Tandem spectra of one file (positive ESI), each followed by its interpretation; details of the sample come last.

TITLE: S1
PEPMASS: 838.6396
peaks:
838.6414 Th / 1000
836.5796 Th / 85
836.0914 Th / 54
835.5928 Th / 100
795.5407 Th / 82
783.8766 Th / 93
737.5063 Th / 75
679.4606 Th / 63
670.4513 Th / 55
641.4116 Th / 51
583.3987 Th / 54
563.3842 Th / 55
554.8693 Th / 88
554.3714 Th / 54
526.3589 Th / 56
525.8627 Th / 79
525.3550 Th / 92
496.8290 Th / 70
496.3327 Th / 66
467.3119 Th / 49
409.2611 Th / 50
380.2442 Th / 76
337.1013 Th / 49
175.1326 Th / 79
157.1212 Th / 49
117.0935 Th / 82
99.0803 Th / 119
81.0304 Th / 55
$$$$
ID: Tentative composition C46H89NNaO10+. Another ion of the same compound would help confirm this. Retention time: 592 s.

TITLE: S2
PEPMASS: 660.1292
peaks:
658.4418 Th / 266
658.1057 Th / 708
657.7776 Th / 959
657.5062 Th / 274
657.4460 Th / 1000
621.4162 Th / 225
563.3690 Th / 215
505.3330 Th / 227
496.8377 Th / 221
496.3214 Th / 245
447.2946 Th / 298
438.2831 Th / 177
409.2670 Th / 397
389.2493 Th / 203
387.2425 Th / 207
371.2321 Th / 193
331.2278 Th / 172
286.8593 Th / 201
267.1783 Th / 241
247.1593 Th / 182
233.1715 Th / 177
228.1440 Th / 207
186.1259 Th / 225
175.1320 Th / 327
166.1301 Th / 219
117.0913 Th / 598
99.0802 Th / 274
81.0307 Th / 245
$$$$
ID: Low-mass fragments fit 117.0913 C6H13O2+. No formula scored well. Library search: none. Retention time: 595 s.

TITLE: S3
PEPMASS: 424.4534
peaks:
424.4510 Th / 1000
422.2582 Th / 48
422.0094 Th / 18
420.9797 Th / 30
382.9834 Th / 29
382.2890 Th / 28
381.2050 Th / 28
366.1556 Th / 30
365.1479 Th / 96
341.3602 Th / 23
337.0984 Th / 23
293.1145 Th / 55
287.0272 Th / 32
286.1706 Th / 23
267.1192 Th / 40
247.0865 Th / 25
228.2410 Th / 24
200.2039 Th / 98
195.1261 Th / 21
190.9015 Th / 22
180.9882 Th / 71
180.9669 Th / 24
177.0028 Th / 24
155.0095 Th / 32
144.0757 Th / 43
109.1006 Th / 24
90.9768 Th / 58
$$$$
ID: Tentative composition C28H58NO+. This scan alone may not settle the call. Retention time: 596 s.

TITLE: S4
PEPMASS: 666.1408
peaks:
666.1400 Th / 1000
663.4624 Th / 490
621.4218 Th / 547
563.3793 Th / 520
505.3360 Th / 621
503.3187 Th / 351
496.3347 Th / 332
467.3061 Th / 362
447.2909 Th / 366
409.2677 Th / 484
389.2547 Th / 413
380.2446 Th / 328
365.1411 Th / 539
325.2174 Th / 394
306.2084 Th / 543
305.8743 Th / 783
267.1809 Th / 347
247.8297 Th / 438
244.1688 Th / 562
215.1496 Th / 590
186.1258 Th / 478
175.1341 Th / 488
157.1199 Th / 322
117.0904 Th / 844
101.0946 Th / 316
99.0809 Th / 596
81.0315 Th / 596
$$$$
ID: Likely inorganic or metal-containing ion. This scan alone may not settle the call. (p = 0.78). Retention time: 596 s.

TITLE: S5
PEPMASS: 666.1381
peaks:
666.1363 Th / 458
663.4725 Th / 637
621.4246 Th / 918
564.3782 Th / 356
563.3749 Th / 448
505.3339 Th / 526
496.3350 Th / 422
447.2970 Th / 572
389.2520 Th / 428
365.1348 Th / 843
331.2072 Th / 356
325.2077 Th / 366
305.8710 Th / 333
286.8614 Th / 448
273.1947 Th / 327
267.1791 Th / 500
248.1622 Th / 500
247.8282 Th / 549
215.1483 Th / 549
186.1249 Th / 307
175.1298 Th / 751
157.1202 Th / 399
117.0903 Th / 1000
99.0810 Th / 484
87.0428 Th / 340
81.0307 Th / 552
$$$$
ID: Likely inorganic or metal-containing ion. This scan alone may not settle the call. (p = 0.78). Retention time: 595 s.

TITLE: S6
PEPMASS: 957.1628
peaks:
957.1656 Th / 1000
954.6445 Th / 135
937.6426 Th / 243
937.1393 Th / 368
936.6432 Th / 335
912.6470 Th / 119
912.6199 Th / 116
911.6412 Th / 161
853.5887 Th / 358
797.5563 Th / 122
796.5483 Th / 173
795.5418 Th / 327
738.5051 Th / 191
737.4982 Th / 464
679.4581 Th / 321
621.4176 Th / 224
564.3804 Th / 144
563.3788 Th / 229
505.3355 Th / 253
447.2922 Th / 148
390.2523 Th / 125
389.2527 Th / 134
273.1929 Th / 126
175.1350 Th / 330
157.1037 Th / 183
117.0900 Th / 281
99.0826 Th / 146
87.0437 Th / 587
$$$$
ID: Low-mass fragments fit 87.0437 C4H7O2+. No formula scored well. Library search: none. Retention time: 592 s.

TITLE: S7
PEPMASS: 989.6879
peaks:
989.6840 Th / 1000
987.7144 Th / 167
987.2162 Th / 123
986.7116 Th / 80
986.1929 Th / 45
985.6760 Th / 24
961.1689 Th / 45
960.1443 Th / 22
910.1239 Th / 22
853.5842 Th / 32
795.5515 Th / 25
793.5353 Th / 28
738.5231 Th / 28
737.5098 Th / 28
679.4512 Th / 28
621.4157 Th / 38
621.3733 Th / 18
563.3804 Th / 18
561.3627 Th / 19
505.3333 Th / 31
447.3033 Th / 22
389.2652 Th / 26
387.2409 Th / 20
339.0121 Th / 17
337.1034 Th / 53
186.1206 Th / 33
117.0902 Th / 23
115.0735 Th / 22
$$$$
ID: No formula scored well. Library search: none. Retention time: 593 s.

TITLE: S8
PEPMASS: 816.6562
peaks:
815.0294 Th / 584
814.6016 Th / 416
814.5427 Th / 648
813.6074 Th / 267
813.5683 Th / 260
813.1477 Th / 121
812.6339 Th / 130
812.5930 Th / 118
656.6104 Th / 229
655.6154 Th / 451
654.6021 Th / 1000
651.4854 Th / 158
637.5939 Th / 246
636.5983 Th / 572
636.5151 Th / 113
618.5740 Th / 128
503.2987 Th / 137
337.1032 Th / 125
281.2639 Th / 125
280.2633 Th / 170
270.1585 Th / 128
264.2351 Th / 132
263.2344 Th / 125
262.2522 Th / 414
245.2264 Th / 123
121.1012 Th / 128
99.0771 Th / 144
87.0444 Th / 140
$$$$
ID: Likely the lipid HexCer 40:1;O4 (C46H89NO10, [M+H]+). Retention time: 592 s.

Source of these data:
Species: Homo sapiens
Mass spectrometer: maXis
Study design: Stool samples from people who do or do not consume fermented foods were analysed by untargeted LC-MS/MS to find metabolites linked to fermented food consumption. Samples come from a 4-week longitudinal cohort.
Run details: material: feces
Dataset: Danone fermentation study
